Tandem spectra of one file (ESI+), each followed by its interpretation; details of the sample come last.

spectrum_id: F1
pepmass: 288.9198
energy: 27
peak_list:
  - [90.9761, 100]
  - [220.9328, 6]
Reads as inorganic or metal-containing ion. Observed at 337 s.

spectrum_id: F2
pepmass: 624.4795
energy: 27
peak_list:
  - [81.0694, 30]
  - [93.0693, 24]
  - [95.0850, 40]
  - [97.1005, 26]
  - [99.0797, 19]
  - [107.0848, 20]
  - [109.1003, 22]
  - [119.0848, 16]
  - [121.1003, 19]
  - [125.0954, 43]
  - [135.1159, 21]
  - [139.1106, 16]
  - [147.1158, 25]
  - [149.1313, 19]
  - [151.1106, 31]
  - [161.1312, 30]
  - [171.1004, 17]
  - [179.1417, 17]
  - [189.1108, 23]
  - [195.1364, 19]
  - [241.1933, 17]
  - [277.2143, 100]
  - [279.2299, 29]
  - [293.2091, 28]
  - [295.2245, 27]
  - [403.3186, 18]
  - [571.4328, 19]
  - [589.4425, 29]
Tentative composition C36H66NO7+. Observed at 333 s.
Peaks:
- 589.4425 C36H61O6+ (loss of H2O + NH3)
- 571.4328 C36H59O5+ (loss of 2 H2O + NH3)
- 403.3186 C26H43O3+
- 295.2245 C18H31O3+
- 293.2091 C18H29O3+
- 279.2299 C18H31O2+
- 277.2143 C18H29O2+
- 241.1933 C18H25+
- 195.1364 C12H19O2+
- 189.1108 C9H17O4+
- 179.1417 C12H19O+
- 171.1004 C9H15O3+
- 161.1312 C12H17+
- 151.1106 C10H15O+
- 149.1313 C11H17+
- 147.1158 C11H15+
- 139.1106 C9H15O+
- 135.1159 C10H15+
- 125.0954 C8H13O+
- 121.1003 C9H13+
- 119.0848 C9H11+
- 109.1003 C8H13+
- 107.0848 C8H11+
- 99.0797 C6H11O+
- 97.1005 C7H13+
- 95.0850 C7H11+
- 93.0693 C7H9+
- 81.0694 C6H9+

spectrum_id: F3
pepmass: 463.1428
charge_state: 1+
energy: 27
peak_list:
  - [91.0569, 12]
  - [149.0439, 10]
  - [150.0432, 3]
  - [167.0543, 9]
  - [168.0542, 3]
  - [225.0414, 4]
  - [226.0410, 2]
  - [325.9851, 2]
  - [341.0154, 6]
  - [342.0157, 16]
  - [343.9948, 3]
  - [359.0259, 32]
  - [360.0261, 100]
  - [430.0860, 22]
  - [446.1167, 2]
Reads as siloxane background ion. A better scan would help confirm this. Observed at 334 s.

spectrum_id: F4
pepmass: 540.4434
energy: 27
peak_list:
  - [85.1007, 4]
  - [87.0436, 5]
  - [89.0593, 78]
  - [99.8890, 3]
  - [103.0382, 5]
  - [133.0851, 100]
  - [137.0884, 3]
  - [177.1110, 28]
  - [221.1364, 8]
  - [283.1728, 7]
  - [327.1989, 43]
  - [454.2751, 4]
[M+NH4]+ of C28H58O8; a weak lead is CCCCCCCCCCCCCCOCCOCCOCCOCCOCCOCCOCCO or something close to it. Observed at 333 s.
Chance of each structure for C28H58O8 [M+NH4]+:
- 0.60 CCCCCCCCCCCCCCOCCOCCOCCOCCOCCOCCOCCO
- 0.40 other
Peaks:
- 327.1989 C14H31O8+
- 283.1728 C12H27O7+
- 103.0382 C4H7O3+
- 87.0436 C4H7O2+
- 85.1007 C6H13+

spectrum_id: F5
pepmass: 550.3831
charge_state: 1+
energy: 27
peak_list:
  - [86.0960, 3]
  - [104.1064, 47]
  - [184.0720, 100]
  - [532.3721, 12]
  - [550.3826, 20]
A weak lead: LPC 20:1, C28H56NO7P, [M+H]+. Observed at 332 s.
Peaks:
- 550.3826 precursor
- 532.3721 C28H55NO6P+ (loss of H2O)
- 184.0720 C5H15NO4P+
- 104.1064 C5H14NO+

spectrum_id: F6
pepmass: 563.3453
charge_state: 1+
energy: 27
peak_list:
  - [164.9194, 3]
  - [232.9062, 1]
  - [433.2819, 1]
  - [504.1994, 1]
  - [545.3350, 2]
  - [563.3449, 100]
Tentative composition C29H52N2NaO5S+. Another ion of the same compound would help confirm this. Observed at 334 s.

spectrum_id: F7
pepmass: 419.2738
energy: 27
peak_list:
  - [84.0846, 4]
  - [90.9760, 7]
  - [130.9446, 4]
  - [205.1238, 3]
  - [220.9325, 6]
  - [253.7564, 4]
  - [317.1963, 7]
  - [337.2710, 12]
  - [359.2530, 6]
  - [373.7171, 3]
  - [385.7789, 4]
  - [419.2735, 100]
Tentative composition C23H40NaO5+. A better scan would help confirm this. Observed at 336 s.

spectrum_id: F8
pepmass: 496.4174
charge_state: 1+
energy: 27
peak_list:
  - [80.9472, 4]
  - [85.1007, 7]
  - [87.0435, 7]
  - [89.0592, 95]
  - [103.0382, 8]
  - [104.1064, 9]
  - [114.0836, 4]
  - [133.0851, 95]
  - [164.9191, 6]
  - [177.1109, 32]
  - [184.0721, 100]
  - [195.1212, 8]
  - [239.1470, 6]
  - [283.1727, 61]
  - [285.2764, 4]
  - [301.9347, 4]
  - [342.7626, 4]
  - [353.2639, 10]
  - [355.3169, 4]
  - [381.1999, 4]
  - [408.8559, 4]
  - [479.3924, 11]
Small ions: 104.1064 C5H14NO+, 103.0382 C4H7O3+, 89.0592 C4H9O2+, 87.0435 C4H7O2+, 85.1007 C6H13+. Observed at 333 s.

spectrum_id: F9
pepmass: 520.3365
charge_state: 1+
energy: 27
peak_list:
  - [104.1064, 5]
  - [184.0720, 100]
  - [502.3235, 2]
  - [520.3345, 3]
A weak lead: LPC 18:2, C26H50NO7P, [M+H]+. Observed at 337 s.
Peaks:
- 520.3345 precursor
- 184.0720 C5H15NO4P+
- 104.1064 C5H14NO+

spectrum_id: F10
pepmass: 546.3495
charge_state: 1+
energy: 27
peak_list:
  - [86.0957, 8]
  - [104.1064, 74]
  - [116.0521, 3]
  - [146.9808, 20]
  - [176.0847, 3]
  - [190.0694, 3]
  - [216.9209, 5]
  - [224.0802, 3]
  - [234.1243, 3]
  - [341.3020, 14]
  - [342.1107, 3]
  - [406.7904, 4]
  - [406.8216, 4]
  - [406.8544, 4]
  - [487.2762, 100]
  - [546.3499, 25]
A weak lead: LPC 18:0, C26H54NO7P, [M+Na]+. Observed at 335 s.
Peaks:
- 546.3499 precursor
- 487.2762 C23H45NaO7P+ (loss of C3H9N)
- 341.3020 C21H41O3+
- 146.9808 C2H5NaO4P+
- 104.1064 C5H14NO+
- 86.0957 C5H12N+

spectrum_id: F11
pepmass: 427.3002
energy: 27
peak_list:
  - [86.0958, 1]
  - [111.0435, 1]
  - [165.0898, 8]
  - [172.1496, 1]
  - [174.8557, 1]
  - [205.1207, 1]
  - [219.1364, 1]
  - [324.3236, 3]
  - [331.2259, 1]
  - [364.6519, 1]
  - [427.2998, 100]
Small ions: 86.0958 C5H12N+. Tentative formulas, best first: C23H43N2O3S+ (score 0.13, explains 79%). Observed at 334 s.

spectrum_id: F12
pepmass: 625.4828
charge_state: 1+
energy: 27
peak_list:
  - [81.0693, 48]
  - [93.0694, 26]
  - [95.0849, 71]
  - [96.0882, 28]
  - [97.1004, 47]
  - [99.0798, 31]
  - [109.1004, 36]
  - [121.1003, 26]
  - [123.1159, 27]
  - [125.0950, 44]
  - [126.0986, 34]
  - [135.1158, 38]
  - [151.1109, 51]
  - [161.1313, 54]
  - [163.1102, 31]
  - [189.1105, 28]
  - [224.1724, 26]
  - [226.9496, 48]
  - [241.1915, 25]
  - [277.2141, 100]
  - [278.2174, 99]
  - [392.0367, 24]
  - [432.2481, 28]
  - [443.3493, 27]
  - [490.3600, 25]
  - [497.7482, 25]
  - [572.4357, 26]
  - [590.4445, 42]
Tentative composition C40H65O5+. Observed at 337 s.
Chance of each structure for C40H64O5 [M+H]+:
- 0.15 C=C(C=CC=C(C)CCC=C(C)C)C1CCC2(C(CCCOC(=O)CCCCCCCCC)C(=C(C)C=O)CCC2(C)O)C1O
- 0.85 other
Peaks:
- 443.3493 C29H47O3+
- 277.2141 C18H29O2+
- 189.1105 C9H17O4+
- 163.1102 C11H15O+
- 161.1313 C12H17+
- 151.1109 C10H15O+
- 135.1158 C10H15+
- 125.0950 C8H13O+
- 123.1159 C9H15+
- 121.1003 C9H13+
- 109.1004 C8H13+
- 99.0798 C6H11O+
- 97.1004 C7H13+
- 95.0849 C7H11+
- 93.0694 C7H9+
- 81.0693 C6H9+

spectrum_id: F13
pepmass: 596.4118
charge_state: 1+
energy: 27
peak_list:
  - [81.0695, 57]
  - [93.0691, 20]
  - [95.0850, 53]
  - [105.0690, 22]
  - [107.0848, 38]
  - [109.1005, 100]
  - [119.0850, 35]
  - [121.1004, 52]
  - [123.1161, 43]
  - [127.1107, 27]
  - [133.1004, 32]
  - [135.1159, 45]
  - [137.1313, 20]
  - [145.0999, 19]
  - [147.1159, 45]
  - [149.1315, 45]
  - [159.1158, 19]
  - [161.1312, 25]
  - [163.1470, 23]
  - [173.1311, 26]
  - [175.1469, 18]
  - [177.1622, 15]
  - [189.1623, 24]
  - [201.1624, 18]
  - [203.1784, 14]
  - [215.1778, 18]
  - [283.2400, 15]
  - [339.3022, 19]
Tentative composition C33H58NO8+. Observed at 336 s.
Peaks:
- 339.3022 C25H39+
- 283.2400 C21H31+
- 215.1778 C16H23+
- 203.1784 C15H23+
- 201.1624 C15H21+
- 189.1623 C14H21+
- 177.1622 C13H21+
- 175.1469 C13H19+
- 173.1311 C13H17+
- 163.1470 C12H19+
- 161.1312 C12H17+
- 159.1158 C12H15+
- 149.1315 C11H17+
- 147.1159 C11H15+
- 145.0999 C11H13+
- 137.1313 C10H17+
- 135.1159 C10H15+
- 133.1004 C10H13+
- 127.1107 C8H15O+
- 123.1161 C9H15+
- 121.1004 C9H13+
- 119.0850 C9H11+
- 109.1005 C8H13+
- 107.0848 C8H11+
- 105.0690 C8H9+
- 95.0850 C7H11+
- 93.0691 C7H9+
- 81.0695 C6H9+

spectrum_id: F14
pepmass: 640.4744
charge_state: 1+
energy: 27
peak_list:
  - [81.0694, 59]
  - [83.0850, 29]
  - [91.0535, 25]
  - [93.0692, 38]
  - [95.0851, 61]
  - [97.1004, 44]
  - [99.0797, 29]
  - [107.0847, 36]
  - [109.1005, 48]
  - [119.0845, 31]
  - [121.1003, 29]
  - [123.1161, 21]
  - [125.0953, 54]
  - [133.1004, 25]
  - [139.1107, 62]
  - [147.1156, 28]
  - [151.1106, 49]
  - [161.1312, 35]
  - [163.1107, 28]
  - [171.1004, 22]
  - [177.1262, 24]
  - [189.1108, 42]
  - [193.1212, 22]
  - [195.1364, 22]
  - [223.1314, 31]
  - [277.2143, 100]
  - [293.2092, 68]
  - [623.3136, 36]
Tentative composition C36H66NO8+. Observed at 333 s.
Peaks:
- 293.2092 C18H29O3+
- 277.2143 C18H29O2+
- 223.1314 C13H19O3+
- 195.1364 C12H19O2+
- 193.1212 C12H17O2+
- 189.1108 C9H17O4+
- 177.1262 C12H17O+
- 171.1004 C9H15O3+
- 163.1107 C11H15O+
- 161.1312 C12H17+
- 151.1106 C10H15O+
- 147.1156 C11H15+
- 139.1107 C9H15O+
- 133.1004 C10H13+
- 125.0953 C8H13O+
- 123.1161 C9H15+
- 121.1003 C9H13+
- 119.0845 C9H11+
- 109.1005 C8H13+
- 107.0847 C8H11+
- 99.0797 C6H11O+
- 97.1004 C7H13+
- 95.0851 C7H11+
- 93.0692 C7H9+
- 91.0535 C7H7+
- 83.0850 C6H11+
- 81.0694 C6H9+

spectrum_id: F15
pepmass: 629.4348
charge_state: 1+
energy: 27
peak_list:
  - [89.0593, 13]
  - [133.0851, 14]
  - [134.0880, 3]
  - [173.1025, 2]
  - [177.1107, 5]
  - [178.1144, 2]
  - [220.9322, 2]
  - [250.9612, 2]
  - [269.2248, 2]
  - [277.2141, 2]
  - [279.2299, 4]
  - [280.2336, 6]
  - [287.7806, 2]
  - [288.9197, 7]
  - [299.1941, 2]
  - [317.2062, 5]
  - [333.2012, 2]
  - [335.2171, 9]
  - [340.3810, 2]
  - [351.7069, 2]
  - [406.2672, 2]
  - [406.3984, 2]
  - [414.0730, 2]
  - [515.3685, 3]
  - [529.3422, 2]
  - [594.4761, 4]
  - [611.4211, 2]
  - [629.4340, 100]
Ion C36H62NaO7+, likely [M+Na]+ of C36H62O7; structure open. Another ion of the same compound would help confirm this. Observed at 333 s.
Peaks:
- 629.4340 precursor
- 611.4211 C36H60NaO6+ (loss of H2O)
- 333.2012 C18H30NaO4+
- 317.2062 C18H30NaO3+
- 299.1941 C18H28NaO2+
- 269.2248 C20H29+

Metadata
Organism: Helicoverpa armigera
MS platform: Thermo Fusion Tribrid Orbitrap
Treatment: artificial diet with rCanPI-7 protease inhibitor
Medium: artificial diet
Method: positive mode
Time: early response (0.5-6 h)
Material: whole larvae
Sample: sample source: Early
Data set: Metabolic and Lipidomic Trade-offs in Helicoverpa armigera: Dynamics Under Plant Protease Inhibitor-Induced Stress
